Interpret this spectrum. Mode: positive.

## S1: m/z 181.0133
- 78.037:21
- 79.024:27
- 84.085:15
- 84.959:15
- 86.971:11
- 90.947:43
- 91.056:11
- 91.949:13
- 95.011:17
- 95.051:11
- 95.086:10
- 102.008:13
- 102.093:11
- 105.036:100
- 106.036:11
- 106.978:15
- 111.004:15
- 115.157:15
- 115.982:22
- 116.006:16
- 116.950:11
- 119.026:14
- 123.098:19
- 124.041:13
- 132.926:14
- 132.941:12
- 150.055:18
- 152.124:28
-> Unassigned. tR 88 s.

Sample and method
Organism or sample type: Mus musculus
MS platform: maXis
Run details: material: footpad tissue
Dataset: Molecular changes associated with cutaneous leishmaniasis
